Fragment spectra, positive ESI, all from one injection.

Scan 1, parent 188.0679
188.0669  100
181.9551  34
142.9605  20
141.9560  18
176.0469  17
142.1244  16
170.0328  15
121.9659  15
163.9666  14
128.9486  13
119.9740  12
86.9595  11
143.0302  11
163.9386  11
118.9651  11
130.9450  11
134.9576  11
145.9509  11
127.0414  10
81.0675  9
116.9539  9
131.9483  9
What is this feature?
Ion formula probably C9H11NNaO2+. Another ion of the same compound would help confirm this. Some main peaks are unassigned, so the spectrum may be mixed. It comes off at 62 s.

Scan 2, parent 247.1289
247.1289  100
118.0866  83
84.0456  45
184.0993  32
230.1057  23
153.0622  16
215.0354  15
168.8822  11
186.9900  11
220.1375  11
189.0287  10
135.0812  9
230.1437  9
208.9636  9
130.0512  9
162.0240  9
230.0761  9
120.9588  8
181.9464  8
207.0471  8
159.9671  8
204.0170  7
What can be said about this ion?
Likely formula C10H18N2O5 ([M+H]+, ion C10H19N2O5+). It comes off at 67 s.

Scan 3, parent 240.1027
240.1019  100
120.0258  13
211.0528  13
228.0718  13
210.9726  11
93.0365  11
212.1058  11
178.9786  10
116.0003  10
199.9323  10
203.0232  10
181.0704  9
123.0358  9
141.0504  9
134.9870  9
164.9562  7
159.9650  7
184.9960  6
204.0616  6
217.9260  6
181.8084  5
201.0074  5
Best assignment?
Ion formula probably C15H14NO2+. This scan alone may not settle the call. It comes off at 75 s.

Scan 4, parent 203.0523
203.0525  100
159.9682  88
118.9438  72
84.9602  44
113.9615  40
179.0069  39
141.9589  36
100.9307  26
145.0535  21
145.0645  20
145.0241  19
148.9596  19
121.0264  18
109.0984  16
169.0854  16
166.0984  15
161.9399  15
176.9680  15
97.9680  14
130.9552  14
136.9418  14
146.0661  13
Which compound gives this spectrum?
No confident match or formula. It comes off at 46 s.

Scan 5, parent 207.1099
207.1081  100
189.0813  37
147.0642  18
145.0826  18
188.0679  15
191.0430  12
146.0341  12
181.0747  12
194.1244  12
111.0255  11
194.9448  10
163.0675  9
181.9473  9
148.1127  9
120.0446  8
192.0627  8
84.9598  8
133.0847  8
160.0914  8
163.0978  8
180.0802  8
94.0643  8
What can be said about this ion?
Small ions: 163.0978 C8H11N4+. It comes off at 77 s.

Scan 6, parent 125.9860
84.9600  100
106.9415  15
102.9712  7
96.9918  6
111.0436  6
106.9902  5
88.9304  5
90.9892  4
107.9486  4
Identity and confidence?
Probably not a sample metabolite as such: calcium adduct ion, CaC3H4NO2+. This scan alone may not settle the call. It comes off at 42 s.

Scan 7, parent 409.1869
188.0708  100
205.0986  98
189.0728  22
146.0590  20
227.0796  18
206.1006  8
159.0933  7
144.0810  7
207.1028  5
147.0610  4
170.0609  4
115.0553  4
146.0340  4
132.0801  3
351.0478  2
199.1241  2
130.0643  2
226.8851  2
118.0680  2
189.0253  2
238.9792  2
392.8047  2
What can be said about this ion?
Composition C22H25N4O4+; not identified further. This scan alone may not settle the call. It comes off at 83 s.

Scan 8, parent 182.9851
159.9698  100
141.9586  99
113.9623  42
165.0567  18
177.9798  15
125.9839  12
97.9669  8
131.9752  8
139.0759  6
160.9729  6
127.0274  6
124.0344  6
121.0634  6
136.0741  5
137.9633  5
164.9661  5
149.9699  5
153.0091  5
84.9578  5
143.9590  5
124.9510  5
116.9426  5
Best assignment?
Reads as inorganic or metal-containing ion. It comes off at 53 s.

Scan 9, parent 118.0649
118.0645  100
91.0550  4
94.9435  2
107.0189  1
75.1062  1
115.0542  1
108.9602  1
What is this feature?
Composition C8H8N+; not identified further. This scan alone may not settle the call. It comes off at 86 s.

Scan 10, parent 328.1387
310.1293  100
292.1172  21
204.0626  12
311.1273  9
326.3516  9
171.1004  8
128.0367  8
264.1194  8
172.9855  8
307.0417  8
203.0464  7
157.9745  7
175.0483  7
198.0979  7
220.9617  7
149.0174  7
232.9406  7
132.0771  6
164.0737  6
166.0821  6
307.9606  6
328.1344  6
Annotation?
Composition C15H22NO7+; not identified further. This scan alone may not settle the call. It comes off at 46 s.

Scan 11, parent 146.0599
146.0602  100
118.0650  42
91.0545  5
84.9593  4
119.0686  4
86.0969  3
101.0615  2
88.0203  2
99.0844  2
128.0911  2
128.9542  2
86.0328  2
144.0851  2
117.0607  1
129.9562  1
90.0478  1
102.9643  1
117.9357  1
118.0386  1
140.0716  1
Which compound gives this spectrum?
Composition C9H8NO+; not identified further. This scan alone may not settle the call. It comes off at 83 s.
Peak assignments: 146.0602: C9H8NO+ (precursor); 118.0650: C8H8N+ (loss of CO); 91.0545: C7H7+ (loss of C2HNO)

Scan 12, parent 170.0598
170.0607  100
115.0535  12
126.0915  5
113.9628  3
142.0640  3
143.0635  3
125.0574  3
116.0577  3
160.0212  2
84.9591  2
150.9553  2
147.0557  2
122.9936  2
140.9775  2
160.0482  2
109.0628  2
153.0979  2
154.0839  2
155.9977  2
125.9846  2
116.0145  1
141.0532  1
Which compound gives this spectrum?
Ion formula probably C11H8NO+. May be an in-source fragment. It comes off at 86 s.

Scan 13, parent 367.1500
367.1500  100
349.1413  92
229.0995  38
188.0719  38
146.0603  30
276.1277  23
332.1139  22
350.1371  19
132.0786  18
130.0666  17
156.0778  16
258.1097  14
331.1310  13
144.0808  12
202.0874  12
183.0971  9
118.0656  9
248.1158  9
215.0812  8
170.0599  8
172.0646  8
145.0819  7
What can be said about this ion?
Ion formula probably C17H23N2O7+. This scan alone may not settle the call. It comes off at 80 s.

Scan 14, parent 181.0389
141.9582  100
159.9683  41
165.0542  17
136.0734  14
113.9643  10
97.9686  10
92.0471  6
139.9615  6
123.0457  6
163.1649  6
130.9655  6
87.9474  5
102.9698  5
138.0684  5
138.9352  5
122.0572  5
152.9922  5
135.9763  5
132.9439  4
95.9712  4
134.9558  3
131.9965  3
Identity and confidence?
Reads as inorganic or metal-containing ion. It comes off at 54 s.

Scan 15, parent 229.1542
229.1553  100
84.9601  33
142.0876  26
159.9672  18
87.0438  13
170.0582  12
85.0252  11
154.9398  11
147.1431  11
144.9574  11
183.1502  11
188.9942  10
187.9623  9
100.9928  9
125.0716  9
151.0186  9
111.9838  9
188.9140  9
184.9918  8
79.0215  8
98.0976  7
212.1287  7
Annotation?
Ion formula probably C11H21N2O3+. This scan alone may not settle the call. It comes off at 44 s.

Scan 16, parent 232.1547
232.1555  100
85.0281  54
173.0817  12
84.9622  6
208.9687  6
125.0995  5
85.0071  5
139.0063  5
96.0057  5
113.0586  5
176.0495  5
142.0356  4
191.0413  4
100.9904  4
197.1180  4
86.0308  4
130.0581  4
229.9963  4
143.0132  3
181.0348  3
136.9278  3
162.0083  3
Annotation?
Precursor loses C3H9N to 173.0817. Small ions: 173.0817 C9H9N4+, 85.0281 C4H5O2+. It comes off at 78 s.

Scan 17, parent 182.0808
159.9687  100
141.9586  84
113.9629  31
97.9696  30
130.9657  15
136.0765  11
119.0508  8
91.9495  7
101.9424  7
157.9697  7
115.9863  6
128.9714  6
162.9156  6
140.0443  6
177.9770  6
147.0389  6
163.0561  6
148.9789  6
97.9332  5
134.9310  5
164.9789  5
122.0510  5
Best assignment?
Ion formula probably C9H12NO3+. Some main peaks are unassigned, so the spectrum may be mixed. It comes off at 54 s.

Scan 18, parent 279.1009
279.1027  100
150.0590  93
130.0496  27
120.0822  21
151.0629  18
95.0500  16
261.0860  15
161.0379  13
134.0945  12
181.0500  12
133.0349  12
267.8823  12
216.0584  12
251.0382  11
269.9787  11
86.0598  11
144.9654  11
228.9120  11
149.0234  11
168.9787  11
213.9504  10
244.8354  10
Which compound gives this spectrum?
Precursor loses C5H7NO3 to 150.0590. Small ions: 130.0496 C5H8NO3+, 86.0598 C4H8NO+. It comes off at 66 s.

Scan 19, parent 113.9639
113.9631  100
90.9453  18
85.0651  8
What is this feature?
Probably not a sample metabolite as such: iron adduct ion, FeC2H4NO+. This scan alone may not settle the call. It comes off at 74 s.

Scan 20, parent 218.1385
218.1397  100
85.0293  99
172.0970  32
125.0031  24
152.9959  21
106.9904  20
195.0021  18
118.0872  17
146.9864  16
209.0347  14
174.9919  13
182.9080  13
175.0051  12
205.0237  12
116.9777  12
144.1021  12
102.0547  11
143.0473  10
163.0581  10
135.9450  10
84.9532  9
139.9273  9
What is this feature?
Precursor loses C2H6O to 172.0970. Small ions: 102.0547 C4H8NO2+. It comes off at 43 s.

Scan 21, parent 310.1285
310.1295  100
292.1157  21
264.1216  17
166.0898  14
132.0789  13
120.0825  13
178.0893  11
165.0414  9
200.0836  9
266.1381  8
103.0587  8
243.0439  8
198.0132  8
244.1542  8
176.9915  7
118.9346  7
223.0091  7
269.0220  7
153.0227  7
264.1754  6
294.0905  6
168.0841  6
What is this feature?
Precursor loses CO2 to 266.1381, CH2O2 to 264.1216. It comes off at 71 s.

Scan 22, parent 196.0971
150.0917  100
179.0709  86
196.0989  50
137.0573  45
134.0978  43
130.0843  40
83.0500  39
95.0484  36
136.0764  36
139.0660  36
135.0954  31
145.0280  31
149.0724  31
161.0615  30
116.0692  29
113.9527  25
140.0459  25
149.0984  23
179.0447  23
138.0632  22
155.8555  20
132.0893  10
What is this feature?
Likely formula C10H13NO3 ([M+H]+, ion C10H14NO3+). It comes off at 84 s.

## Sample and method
Species: Homo sapiens
Acquired on: maXis 4G
Preparation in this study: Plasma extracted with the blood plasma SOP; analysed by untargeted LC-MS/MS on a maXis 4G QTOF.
Clinical group: liver cirrhosis
Material: blood plasma
Study: Nobel twin study blood plasma
Tags: blood, serum, twins, NAFLD, Cirrhosis
Repository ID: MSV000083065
